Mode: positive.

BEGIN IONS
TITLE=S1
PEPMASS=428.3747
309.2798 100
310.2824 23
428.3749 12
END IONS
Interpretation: [M]+ of C25H50NO4; a weak lead is CCCCCCCCC=CCCCCCCCC(=O)OCC[N+](C)(CCO)CCO or something close to it. RT 502 s.
Structure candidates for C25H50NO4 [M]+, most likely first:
  59% CCCCCCCCC=CCCCCCCCC(=O)OCC[N+](C)(CCO)CCO
  41% none of these
Annotated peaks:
  428.3749 = C25H50NO4+ precursor
  309.2798 = C20H37O2+

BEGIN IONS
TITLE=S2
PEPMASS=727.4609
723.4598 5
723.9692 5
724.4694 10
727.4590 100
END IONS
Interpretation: The ion is C37H68NaO12+. This ion alone may not settle the call. RT 507 s.

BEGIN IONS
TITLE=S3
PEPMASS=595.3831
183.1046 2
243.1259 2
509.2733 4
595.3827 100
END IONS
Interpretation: The ion is C33H55O9+. This scan alone may not settle the call. RT 509 s.
Annotated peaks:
  595.3827 = C33H55O9+ precursor
  509.2733 = C27H41O9+

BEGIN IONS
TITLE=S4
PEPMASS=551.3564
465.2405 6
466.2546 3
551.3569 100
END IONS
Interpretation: Best ion formula, uncertain: C31H51O8+. This scan alone may not settle the call. RT 510 s.

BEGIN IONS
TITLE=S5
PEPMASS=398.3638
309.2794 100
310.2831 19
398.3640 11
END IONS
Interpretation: [M]+ of C24H48NO3; a weak lead is CCCCCCCCC=CCCCCCCCC(=O)OCC[N+](C)(C)CCO or something close to it. RT 511 s.
Structure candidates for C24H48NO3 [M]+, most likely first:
  58% CCCCCCCCC=CCCCCCCCC(=O)OCC[N+](C)(C)CCO
  42% none of these
Annotated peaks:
  398.3640 = C24H48NO3+ precursor
  309.2794 = C20H37O2+

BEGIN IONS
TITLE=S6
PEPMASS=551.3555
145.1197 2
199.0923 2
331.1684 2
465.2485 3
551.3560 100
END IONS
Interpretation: Best ion formula, uncertain: C31H51O8+. This scan alone may not settle the call. RT 511 s.

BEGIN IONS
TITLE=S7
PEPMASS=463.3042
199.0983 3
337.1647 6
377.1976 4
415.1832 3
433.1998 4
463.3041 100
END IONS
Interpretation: [M+Na]+ of C25H44O6; a weak lead is CCCCCCC(C)(C)c1ccc(OCCOCCOCCOCCOCCO)cc1 or something close to it. Likely class: Benzene and substituted derivatives. This ion alone may not settle the call. RT 515 s.
Annotated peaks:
  463.3041 = C25H44NaO6+ precursor
  377.1976 = C19H30NaO6+
  337.1647 = C16H26NaO6+
  199.0983 = C10H15O4+

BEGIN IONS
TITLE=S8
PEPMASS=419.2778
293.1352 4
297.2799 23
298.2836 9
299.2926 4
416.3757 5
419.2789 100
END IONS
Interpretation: Best ion formula, uncertain: C23H40NaO5+. This ion alone may not settle the call. RT 515 s.
Annotated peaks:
  419.2789 = C23H40NaO5+ precursor
  299.2926 = C19H39O2+
  297.2799 = C19H37O2+
  293.1352 = C14H22NaO5+

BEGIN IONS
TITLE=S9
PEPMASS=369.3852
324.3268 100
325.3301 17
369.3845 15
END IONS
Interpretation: Likely Stearamidopropyl dimethylamine, CCCCCCCCCCCCCCCCCC(=O)NCCCN(C)C or a close isomer (C23H48N2O, [M+H]+). Likely class: Fatty Acyls. RT 519 s.
Structure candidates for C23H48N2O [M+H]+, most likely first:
  80% Stearamidopropyl dimethylamine, CCCCCCCCCCCCCCCCCC(=O)NCCCN(C)C
  20% none of these
Annotated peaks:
  369.3845 = C23H49N2O+ precursor
  324.3268 = C21H42NO+

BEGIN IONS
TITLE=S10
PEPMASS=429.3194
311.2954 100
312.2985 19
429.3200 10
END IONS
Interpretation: [M+Na]+ of C22H46O6; a weak lead is Laureth-5, CCCCCCCCCCCCOCCOCCOCCOCCOCCO or something close to it. Likely class: Organooxygen compounds. This ion alone may not settle the call. RT 533 s.
Annotated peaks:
  429.3200 = C22H46NaO6+ precursor
  311.2954 = C20H39O2+

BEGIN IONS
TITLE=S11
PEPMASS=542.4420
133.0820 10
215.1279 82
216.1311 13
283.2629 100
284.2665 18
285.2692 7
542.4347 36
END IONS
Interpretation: Best ion formula, uncertain: C31H60NO6+. RT 536 s.
Structure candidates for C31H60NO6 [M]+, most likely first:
  15% CCCCCCCCCCCCCCCC(=O)OCC[N+](C)(C)CCOC(=O)CCCCCCCC(=O)O (in silico)
  85% none of these
Annotated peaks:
  542.4347 = C31H60NO6+ precursor
  283.2629 = C18H35O2+
  215.1279 = C11H19O4+

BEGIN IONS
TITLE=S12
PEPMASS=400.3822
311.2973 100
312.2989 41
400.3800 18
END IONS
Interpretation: [M]+ of C24H50NO3; a weak lead is 2-hydroxyethyl-dimethyl-(2-octadecanoyloxyethyl)azanium, CCCCCCCCCCCCCCCCCC(=O)OCC[N+](C)(C)CCO or something close to it. RT 545 s.
Structure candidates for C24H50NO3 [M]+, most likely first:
  59% 2-hydroxyethyl-dimethyl-(2-octadecanoyloxyethyl)azanium, CCCCCCCCCCCCCCCCCC(=O)OCC[N+](C)(C)CCO
  41% none of these
Annotated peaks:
  400.3800 = C24H50NO3+ precursor
  311.2973 = C20H39O2+

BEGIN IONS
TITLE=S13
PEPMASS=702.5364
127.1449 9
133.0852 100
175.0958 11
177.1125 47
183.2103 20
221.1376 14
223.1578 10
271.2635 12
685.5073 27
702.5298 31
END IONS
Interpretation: [M+NH4]+ of C35H72O12; a weak lead is CCCCCCCCCCCCCOCCOCCOCCOCCOCCOCCOCCOCCOCCOCCOCCO or something close to it. Likely class: Organooxygen compounds. RT 545 s.
Structure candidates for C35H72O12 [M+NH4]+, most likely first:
  41% CCCCCCCCCCCCCOCCOCCOCCOCCOCCOCCOCCOCCOCCOCCOCCO
  7% CC(C)CCCCCCCCCCOCCOCCOCCOCCOCCOCCOCCOCCOCCOCCOCCO
  52% none of these
Annotated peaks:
  702.5298 = C35H76NO12+ precursor
  685.5073 = C35H73O12+
  271.2635 = C17H35O2+
  221.1376 = C10H21O5+
  183.2103 = C13H27+
  177.1125 = C8H17O4+
  175.0958 = C8H15O4+
  133.0852 = C6H13O3+

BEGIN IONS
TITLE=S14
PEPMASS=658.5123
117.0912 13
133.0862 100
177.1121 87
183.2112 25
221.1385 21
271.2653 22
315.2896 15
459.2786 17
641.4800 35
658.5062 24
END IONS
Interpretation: [M+NH4]+ of C33H68O11; a weak lead is C13-Alcohol-10-ethoxylate, CCCCCCCCCCCCCOCCOCCOCCOCCOCCOCCOCCOCCOCCOCCO or something close to it. Likely class: Organooxygen compounds. RT 548 s.
Structure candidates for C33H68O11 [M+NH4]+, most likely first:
  41% C13-Alcohol-10-ethoxylate, CCCCCCCCCCCCCOCCOCCOCCOCCOCCOCCOCCOCCOCCOCCO
  4% CC(C)CCCCCCCCCCOCCOCCOCCOCCOCCOCCOCCOCCOCCOCCO
  55% none of these
Annotated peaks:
  658.5062 = C33H72NO11+ precursor
  641.4800 = C33H69O11+
  459.2786 = C20H43O11+
  315.2896 = C19H39O3+
  271.2653 = C17H35O2+
  221.1385 = C10H21O5+
  183.2112 = C13H27+
  177.1121 = C8H17O4+
  133.0862 = C6H13O3+
  117.0912 = C6H13O2+

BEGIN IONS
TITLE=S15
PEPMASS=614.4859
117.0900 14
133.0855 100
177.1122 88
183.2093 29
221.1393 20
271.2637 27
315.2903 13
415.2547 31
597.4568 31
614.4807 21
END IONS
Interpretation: Likely formula C31H64O10 ([M+NH4]+, ion C31H68NO10+). Likely class: Organooxygen compounds. RT 549 s.
Structure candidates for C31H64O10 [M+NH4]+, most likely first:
  37% CCCCCCCCCCCCCOCCOCCOCCOCCOCCOCCOCCOCCOCCO
  6% CC(C)CCCCCCCCCCOCCOCCOCCOCCOCCOCCOCCOCCOCCO
  4% CCCCCCCCCCC(C)COCCOCCOCCOCCOCCOCCOCCOCCOCCO
  53% none of these
Annotated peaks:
  614.4807 = C31H68NO10+ precursor
  597.4568 = C31H65O10+
  415.2547 = C18H39O10+
  315.2903 = C19H39O3+
  271.2637 = C17H35O2+
  221.1393 = C10H21O5+
  183.2093 = C13H27+
  177.1122 = C8H17O4+
  133.0855 = C6H13O3+
  117.0900 = C6H13O2+

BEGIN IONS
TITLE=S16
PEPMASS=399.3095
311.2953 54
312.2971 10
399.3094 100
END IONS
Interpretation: [M+Na]+ of C21H44O5; a weak lead is 2-[2-[2-(2-tridecan-7-yloxyethoxy)ethoxy]ethoxy]ethanol, CCCCCCC(CCCCCC)OCCOCCOCCOCCO or something close to it. Likely class: Organooxygen compounds. This ion alone may not settle the call. RT 557 s.
Annotated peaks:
  399.3094 = C21H44NaO5+ precursor
  311.2953 = C20H39O2+

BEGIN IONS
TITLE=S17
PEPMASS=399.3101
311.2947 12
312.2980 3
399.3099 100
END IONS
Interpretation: [M+Na]+ of C21H44O5; a weak lead is 2-[2-[2-(2-tridecan-7-yloxyethoxy)ethoxy]ethoxy]ethanol, CCCCCCC(CCCCCC)OCCOCCOCCOCCO or something close to it. Likely class: Organooxygen compounds. This ion alone may not settle the call. RT 558 s.
Annotated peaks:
  399.3099 = C21H44NaO5+ precursor
  311.2947 = C20H39O2+

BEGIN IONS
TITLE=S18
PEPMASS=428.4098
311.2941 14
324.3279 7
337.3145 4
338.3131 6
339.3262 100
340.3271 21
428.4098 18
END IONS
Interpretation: Likely formula C26H54NO3 ([M]+, ion C26H54NO3+). RT 563 s.
Structure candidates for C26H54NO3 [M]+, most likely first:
  17% CCCCCCCCCCCCCCCCCCCC(=O)OCC[N+](C)(C)CCO (in silico)
  83% none of these
Annotated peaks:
  428.4098 = C26H54NO3+ precursor
  339.3262 = C22H43O2+
  324.3279 = C21H42NO+
  311.2941 = C20H39O2+

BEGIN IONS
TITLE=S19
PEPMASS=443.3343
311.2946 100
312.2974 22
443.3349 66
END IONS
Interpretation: Likely formula C23H48O6 ([M+Na]+, ion C23H48NaO6+). Likely class: Organooxygen compounds. This ion alone may not settle the call. RT 564 s.
Annotated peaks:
  443.3349 = C23H48NaO6+ precursor
  311.2946 = C20H39O2+

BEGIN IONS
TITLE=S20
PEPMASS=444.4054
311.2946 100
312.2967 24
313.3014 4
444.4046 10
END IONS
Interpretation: Best ion formula, uncertain: C26H54NO4+. RT 566 s.
Structure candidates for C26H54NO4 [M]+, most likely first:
  11% CCCCCCCCCCCCCCCCCC(=O)OCC[N+](C)(C)CCOCCO (in silico)
  89% none of these
Annotated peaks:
  444.4046 = C26H54NO4+ precursor
  311.2946 = C20H39O2+

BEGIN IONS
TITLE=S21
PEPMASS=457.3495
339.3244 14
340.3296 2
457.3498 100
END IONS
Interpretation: Best ion formula, uncertain: C24H50NaO6+. This ion alone may not settle the call. RT 584 s.
Annotated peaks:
  457.3498 = C24H50NaO6+ precursor
  339.3244 = C22H43O2+

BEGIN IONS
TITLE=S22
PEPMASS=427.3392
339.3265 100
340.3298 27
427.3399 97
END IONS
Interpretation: [M+Na]+ of C23H48O5; a weak lead is 2-[2-[2-(2-pentadecoxyethoxy)ethoxy]ethoxy]ethanol, CCCCCCCCCCCCCCCOCCOCCOCCOCCO or something close to it. Likely class: Organooxygen compounds. This ion alone may not settle the call. RT 600 s.
Annotated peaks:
  427.3399 = C23H48NaO5+ precursor
  339.3265 = C22H43O2+

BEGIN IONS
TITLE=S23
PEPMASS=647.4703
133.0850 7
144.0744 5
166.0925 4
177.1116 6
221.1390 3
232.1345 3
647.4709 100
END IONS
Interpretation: Likely formula C33H68O10 ([M+Na]+, ion C33H68NaO10+). RT 600 s.
Structure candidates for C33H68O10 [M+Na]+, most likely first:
  39% CCCCCCCCCCCCCCCOCCOCCOCCOCCOCCOCCOCCOCCOCCO
  12% CCCCCCCCCCCCCOCCOCCOCCOCCOCCOCCOCCOCCOCCOCC
  5% CCCCCCCCCCCCOCC(C)OCC(C)OCC(C)OCCOCCOCCOCCOCCOCCO
  44% none of these
Annotated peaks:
  647.4709 = C33H68NaO10+ precursor
  221.1390 = C10H21O5+
  177.1116 = C8H17O4+
  133.0850 = C6H13O3+

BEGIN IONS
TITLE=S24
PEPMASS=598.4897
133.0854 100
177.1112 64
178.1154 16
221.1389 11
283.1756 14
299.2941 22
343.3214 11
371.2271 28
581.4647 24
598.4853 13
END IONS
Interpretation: [M+NH4]+ of C31H64O9; a weak lead is CCCCCCCCCCCCCCCOCCOCCOCCOCCOCCOCCOCCOCCO or something close to it. Likely class: Organooxygen compounds. RT 606 s.
Structure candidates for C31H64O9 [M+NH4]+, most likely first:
  41% CCCCCCCCCCCCCCCOCCOCCOCCOCCOCCOCCOCCOCCO
  59% none of these
Annotated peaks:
  598.4853 = C31H68NO9+ precursor
  581.4647 = C31H65O9+
  371.2271 = C16H35O9+
  299.2941 = C19H39O2+
  283.1756 = C12H27O7+

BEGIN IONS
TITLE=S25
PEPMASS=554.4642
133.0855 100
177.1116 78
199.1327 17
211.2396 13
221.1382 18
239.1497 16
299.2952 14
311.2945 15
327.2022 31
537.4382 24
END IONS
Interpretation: [M+NH4]+ of C29H60O8; a weak lead is CCCCCCCCCCCCCCCOCCOCCOCCOCCOCCOCCOCCO or something close to it. Likely class: Organooxygen compounds. RT 608 s.
Structure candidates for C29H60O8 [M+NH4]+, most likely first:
  53% CCCCCCCCCCCCCCCOCCOCCOCCOCCOCCOCCOCCO
  47% none of these
Annotated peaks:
  537.4382 = C29H61O8+
  327.2022 = C14H31O8+
  299.2952 = C19H39O2+
  239.1497 = C10H23O6+
  211.2396 = C15H31+
  199.1327 = C11H19O3+

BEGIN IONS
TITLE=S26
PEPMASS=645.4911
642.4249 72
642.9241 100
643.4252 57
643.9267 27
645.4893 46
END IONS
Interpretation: Best ion formula, uncertain: C34H70NaO9+. This ion alone may not settle the call. Much of the strong signal is not assigned to this ion. RT 653 s.

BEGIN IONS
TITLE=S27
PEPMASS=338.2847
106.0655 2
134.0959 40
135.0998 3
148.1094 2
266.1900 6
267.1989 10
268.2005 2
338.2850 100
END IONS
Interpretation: [M+H]+ of C24H35N, probably CC(C)(C)CC(C)(C)c1ccc(Nc2ccc(C(C)(C)C)cc2)cc1. Likely class: Benzene and substituted derivatives. RT 664 s.
Structure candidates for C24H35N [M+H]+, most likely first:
  75% CC(C)(C)CC(C)(C)c1ccc(Nc2ccc(C(C)(C)C)cc2)cc1
  25% none of these
Annotated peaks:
  338.2850 = C24H36N+ precursor
  266.1900 = C19H24N+ (*C(C)(C)c1ccc(Nc2ccc(C(C)(C)C)cc2)cc1)
  134.0959 = C9H12N+
  106.0655 = C7H8N+

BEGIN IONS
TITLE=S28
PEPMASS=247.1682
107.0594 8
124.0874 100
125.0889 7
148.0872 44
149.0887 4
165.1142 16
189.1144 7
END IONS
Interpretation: Best ion formula, uncertain: C12H19N6+. RT 856 s.
Annotated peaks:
  189.1144 = C10H13N4+
  165.1142 = C8H13N4+
  148.0872 = C8H10N3+
  124.0874 = C6H10N3+
  107.0594 = C6H7N2+

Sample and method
Study organism: Homo sapiens
Instrument: maXis
Material: child mattress dust
Health: no asthma
Data set: Mattress Dust
Keywords: asthma
